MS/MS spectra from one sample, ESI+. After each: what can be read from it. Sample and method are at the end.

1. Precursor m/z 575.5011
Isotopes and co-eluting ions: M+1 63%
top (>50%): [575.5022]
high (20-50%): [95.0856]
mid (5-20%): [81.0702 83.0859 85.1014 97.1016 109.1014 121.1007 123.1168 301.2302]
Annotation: Ion C37H67O4+, likely [M+H-H2O]+ of C37H68O5; structure open. Likely class: Glycerolipids. RT = 23.1 min Energy setting: 25.

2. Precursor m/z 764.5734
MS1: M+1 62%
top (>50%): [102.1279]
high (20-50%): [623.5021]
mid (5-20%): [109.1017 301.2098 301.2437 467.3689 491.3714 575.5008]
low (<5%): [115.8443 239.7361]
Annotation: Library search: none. No formula scored well. Low-mass fragments fit 109.1017 C8H13+, 102.1279 C6H16N+. RT = 23.1 min Energy setting: 25.

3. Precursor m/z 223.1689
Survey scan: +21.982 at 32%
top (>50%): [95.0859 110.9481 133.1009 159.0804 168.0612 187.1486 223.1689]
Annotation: Tentative composition C14H23O2+. RT = 23.2 min Energy setting: 25.
Chance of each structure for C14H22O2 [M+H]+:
  0.16 CC(C)C1CCC23OC(CCC2=O)CC13C
  0.12 CC1(O)CCC2CCC(=O)C3C(C21)C3(C)C
  0.09 CC1(C)CCCC2C3CC(=O)OC3CCC21
  0.63 something else

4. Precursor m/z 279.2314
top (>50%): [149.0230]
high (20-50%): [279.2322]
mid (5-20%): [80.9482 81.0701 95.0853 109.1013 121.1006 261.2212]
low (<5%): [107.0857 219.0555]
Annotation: The ion is C18H31O2+. The spectrum may be mixed. RT = 23.2 min Energy setting: 25.

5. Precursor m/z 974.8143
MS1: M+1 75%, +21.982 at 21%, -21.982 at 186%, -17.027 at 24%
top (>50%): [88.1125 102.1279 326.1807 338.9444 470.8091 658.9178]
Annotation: Tentative composition C63H108NO6+. RT = 23.2 min Energy setting: 25.

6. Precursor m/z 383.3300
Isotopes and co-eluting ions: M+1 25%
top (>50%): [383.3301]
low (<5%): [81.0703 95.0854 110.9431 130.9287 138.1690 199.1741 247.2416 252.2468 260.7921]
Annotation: Peaks explained: 247.2416 C18H31+, 81.0703 C6H9+. Tentative composition C27H43O+. RT = 23.2 min Energy setting: 25.

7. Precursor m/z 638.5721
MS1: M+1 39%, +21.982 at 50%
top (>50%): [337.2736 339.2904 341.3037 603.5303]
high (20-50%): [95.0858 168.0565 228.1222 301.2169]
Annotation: The ion is C39H76NO5+. RT = 23.2 min Energy setting: 25.

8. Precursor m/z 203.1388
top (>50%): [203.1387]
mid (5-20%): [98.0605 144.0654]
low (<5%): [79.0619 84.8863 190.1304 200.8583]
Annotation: Assigned ions: 144.0654 C6H10NO3+, 98.0605 C5H8NO+. Tentative composition C9H19N2O3+. RT = 23.2 min Energy setting: 25.

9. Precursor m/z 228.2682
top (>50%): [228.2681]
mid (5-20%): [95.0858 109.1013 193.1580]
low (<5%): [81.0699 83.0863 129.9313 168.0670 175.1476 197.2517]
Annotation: Tentative composition C15H34N+. The spectrum may be mixed. RT = 23.2 min Energy setting: 25.

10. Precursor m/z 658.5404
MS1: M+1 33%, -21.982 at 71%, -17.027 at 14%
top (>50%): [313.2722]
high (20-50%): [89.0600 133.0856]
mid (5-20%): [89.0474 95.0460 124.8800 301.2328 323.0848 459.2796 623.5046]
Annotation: The ion is C41H72NO5+. This scan alone may not settle the call. RT = 23.2 min Energy setting: 25.

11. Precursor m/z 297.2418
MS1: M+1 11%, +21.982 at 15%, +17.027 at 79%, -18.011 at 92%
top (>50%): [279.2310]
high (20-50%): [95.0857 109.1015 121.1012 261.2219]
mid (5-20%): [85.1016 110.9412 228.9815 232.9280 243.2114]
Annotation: The ion is C18H33O3+. RT = 23.2 min Energy setting: 25.

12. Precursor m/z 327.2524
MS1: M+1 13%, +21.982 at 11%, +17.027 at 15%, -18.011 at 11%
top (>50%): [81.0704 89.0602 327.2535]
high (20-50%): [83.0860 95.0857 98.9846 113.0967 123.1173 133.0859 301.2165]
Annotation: Tentative composition C19H35O4+. RT = 23.2 min Energy setting: 25.

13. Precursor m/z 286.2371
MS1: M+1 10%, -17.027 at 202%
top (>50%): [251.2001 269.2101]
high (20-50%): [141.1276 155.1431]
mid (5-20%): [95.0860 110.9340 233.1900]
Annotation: Peaks explained: 251.2001 C16H27O2+, 155.1431 C10H19O+, 141.1276 C9H17O+, 95.0860 C7H11+. Ion C16H32NO3+, likely [M+NH4]+ of C16H28O3; structure open. RT = 23.2 min Energy setting: 25.

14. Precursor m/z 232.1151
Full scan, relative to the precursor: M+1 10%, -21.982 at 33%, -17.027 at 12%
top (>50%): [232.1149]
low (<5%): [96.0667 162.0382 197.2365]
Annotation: Tentative composition C8H19NNaO5+. Another ion of the same compound would help confirm this. RT = 23.2 min Energy setting: 25.

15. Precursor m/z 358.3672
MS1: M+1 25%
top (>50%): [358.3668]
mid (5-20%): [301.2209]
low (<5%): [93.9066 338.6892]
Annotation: Tentative composition C22H48NO2+. RT = 23.2 min Energy setting: 25.

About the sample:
Acquired on: Thermo Q Exactive Plus Orbitrap
This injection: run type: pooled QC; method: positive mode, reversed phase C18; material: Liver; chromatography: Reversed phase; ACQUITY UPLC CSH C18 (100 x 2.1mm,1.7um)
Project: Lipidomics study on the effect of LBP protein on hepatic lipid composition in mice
